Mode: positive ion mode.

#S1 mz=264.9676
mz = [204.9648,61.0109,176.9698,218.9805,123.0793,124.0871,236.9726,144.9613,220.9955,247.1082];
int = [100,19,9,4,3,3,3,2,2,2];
Reads as inorganic or metal-containing ion. (p = 0.80). Retention time: 480 s.

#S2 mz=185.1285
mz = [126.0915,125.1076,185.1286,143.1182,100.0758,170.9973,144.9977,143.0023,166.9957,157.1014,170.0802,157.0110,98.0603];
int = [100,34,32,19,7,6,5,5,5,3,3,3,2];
assignment = ["C7H12NO+ (C2H5NO lost)","C7H13N2+ (C2H4O2 lost)","C9H17N2O2+ precursor","C7H15N2O+ (C2H2O lost)","C5H10NO+ (C4H7NO lost)","","","","","","","",""]
[M+H]+ of C9H16N2O2, probably N-[3-(2-oxopyrrolidin-1-yl)propyl]acetamide, CC(=O)NCCCN1CCCC1=O. (p = 0.73). Retention time: 519 s.
Candidates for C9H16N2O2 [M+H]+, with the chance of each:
N-[3-(2-oxopyrrolidin-1-yl)propyl]acetamide, CC(=O)NCCCN1CCCC1=O 0.73
other 0.27

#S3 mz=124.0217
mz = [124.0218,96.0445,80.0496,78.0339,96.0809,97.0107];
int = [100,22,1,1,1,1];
Ion formula C6H6NS+; adduct and structure open. This ion alone may not settle the call. Retention time: 483 s.

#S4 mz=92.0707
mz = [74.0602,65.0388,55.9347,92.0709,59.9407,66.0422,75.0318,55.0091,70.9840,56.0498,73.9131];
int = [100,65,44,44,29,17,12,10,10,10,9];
C3H10NO2+; most likely C3H9NO2 as [M+H]+. No structure assigned. Retention time: 406 s.

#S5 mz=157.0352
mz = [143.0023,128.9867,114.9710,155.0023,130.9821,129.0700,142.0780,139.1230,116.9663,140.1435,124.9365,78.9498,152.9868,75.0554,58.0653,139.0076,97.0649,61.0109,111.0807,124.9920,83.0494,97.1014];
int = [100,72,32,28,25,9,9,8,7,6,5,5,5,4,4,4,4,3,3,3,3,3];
Tentative composition C4H13O2S2+. This ion alone may not settle the call. Retention time: 459 s.

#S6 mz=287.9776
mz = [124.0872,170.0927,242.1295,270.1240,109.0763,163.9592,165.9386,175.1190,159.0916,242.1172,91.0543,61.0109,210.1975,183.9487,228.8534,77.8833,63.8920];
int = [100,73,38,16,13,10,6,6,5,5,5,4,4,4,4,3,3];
No confident formula. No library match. Retention time: 554 s.

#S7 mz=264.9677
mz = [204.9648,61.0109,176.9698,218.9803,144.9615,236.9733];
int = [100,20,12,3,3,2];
Reads as inorganic or metal-containing ion. (p = 0.80). Retention time: 444 s.

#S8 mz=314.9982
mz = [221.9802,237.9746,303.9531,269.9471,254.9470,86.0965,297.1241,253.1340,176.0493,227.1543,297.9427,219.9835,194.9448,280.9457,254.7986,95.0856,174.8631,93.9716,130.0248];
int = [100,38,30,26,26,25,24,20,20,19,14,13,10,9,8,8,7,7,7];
Reads as inorganic or metal-containing ion. (p = 0.65). Retention time: 491 s.

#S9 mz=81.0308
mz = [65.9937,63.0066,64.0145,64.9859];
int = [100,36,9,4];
Tentative composition C3H6NaO+. This ion alone may not settle the call. Retention time: 423 s.

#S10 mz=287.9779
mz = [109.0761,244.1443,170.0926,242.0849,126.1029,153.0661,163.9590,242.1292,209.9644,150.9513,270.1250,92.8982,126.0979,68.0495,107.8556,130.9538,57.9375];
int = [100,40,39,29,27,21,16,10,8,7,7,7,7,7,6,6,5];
By mass alone: 68.0495 C4H6N+. No confident formula. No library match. Retention time: 525 s.

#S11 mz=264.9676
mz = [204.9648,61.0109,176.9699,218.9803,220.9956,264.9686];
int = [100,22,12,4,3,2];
Reads as inorganic or metal-containing ion. (p = 0.80). Retention time: 518 s.

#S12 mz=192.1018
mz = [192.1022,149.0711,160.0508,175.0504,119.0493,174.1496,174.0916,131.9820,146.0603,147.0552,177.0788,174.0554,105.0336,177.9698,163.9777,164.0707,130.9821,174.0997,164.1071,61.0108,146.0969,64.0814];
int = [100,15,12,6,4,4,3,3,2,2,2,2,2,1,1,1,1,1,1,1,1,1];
Tentative composition C11H14NO2+. Retention time: 501 s.

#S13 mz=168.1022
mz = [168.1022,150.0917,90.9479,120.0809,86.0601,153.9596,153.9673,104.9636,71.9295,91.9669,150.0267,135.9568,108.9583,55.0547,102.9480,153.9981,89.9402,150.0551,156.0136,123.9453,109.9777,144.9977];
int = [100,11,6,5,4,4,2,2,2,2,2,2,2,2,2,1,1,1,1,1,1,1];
C9H14NO2+; most likely C9H13NO2 as [M+H]+. No structure assigned. Retention time: 437 s.

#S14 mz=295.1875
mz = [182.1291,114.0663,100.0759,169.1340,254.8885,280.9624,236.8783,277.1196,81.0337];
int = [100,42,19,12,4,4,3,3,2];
By mass alone: 114.0663 C4H8N3O+, 100.0759 C5H10NO+. Formula candidates: C13H23N6O2+ (score 0.40, explains 58%). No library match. Retention time: 541 s.

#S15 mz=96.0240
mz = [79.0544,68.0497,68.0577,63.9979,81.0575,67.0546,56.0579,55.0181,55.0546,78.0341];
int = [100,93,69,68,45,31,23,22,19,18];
Neutral losses: CH4O to 63.9979. No confident formula. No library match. Retention time: 455 s.

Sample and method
Instrument: Q Exactive HF
Sample: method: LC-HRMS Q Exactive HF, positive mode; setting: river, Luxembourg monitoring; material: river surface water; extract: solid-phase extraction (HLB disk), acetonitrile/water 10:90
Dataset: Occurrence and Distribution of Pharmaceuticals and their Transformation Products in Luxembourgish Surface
